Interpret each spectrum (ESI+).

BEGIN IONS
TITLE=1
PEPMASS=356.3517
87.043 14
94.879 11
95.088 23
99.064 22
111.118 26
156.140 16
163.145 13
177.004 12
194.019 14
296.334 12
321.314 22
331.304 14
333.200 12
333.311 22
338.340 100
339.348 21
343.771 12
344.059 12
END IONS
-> Neutral losses: H2O to 338.340, H2O + NH3 to 321.314. Ion formula probably C22H46NO2+. Retention time: 434 s.

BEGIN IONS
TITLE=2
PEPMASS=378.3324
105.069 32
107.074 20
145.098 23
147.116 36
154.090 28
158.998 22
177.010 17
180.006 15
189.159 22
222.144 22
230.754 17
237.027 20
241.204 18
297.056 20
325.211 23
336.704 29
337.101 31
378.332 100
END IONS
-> Ion formula probably C22H45NNaO2+. This ion alone may not settle the call. Retention time: 435 s.

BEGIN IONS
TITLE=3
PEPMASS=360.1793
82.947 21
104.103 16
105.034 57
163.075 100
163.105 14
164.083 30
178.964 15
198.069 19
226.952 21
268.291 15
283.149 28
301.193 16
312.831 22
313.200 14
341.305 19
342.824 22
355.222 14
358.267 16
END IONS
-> Ion formula probably C20H26NO5+. This scan alone may not settle the call. Some main peaks are unassigned, so the spectrum may be mixed. Retention time: 437 s.

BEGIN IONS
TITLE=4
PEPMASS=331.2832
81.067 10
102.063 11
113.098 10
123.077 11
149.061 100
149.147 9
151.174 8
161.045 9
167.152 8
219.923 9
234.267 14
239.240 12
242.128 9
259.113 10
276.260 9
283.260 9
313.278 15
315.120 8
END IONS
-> The ion is C19H39O4+. This scan alone may not settle the call. Retention time: 439 s.

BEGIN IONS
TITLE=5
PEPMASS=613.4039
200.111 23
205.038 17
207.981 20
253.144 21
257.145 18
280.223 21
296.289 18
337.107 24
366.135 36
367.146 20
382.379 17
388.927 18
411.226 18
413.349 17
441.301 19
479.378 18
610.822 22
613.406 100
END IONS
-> Ion formula probably C35H58NaO7+. This ion alone may not settle the call. Retention time: 440 s.

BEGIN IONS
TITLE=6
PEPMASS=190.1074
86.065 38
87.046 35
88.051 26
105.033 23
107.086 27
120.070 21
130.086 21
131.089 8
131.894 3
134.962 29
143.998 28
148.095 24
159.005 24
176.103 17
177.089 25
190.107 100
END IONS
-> Neutral losses: C2H4O2 to 130.086. Ion formula probably C8H16NO4+. This scan alone may not settle the call. Retention time: 441 s.

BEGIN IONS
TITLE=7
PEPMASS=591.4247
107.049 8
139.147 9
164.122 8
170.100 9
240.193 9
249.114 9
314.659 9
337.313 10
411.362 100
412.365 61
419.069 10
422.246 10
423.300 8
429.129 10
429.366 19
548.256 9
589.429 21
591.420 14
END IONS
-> Neutral losses: C6H12O6 to 411.362. Ion formula probably C35H59O7+. Retention time: 442 s.

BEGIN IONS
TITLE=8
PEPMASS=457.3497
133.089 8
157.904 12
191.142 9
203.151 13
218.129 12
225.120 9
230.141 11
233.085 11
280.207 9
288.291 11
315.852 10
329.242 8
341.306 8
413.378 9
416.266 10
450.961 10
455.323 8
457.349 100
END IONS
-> Ion formula probably C24H50NaO6+. This ion alone may not settle the call. Retention time: 448 s.

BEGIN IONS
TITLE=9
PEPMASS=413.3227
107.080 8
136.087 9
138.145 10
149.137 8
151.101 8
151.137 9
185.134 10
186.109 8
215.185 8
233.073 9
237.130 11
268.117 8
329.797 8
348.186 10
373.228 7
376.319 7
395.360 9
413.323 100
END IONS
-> Ion formula probably C22H46NaO5+. This ion alone may not settle the call. Retention time: 450 s.

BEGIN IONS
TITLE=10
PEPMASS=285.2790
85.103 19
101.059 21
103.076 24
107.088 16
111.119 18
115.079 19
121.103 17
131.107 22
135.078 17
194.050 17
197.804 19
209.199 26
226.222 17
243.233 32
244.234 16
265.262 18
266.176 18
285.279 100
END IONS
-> Neutral losses: C3H6 to 243.233. Ion formula probably C18H37O2+. Some main peaks are unassigned, so the spectrum may be mixed. Retention time: 452 s.

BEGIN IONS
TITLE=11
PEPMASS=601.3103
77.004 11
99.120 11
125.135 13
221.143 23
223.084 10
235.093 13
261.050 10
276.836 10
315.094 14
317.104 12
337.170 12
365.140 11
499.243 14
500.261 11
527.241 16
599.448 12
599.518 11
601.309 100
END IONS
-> Ion formula probably C28H51NaO10P+. This ion alone may not settle the call. Retention time: 455 s.

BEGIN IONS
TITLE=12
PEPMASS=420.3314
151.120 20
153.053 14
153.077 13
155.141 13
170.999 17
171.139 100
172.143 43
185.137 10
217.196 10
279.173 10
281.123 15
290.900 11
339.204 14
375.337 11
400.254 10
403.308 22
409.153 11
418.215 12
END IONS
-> Tentatively Triethylene glycol bis(2-ethylhexanoate), CCCCC(CC)C(=O)OCCOCCOCCOC(=O)C(CC)CCCC or a related isomer (C22H42O6, [M+NH4]+). Some main peaks are unassigned, so the spectrum may be mixed. Retention time: 455 s.

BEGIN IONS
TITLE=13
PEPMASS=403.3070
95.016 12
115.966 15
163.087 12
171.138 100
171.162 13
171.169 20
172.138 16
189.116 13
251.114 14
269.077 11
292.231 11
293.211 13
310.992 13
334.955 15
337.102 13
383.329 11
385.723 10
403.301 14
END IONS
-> Ion formula probably C22H43O6+. This scan alone may not settle the call. Some main peaks are unassigned, so the spectrum may be mixed. Retention time: 455 s.

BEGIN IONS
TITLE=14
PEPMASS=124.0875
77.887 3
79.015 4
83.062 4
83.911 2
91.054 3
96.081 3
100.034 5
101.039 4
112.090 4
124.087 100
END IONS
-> Ion formula probably C6H10N3+. This scan alone may not settle the call. Retention time: 457 s.

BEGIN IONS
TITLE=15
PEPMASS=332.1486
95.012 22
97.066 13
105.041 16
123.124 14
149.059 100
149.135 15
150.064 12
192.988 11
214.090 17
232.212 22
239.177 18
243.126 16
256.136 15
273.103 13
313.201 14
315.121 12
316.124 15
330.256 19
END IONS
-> Neutral losses: NH3 to 315.121. Ion formula probably C18H22NO5+. This scan alone may not settle the call. Retention time: 458 s.

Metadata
Organism or sample type: Homo sapiens
Instrument: maXis (Bruker Daltonics maXis series)
Preparation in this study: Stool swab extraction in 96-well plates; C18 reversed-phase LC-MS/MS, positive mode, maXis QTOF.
Material: human stool
Title: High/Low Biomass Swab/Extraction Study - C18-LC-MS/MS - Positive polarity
Keywords: HighBiomass, LowBiomass
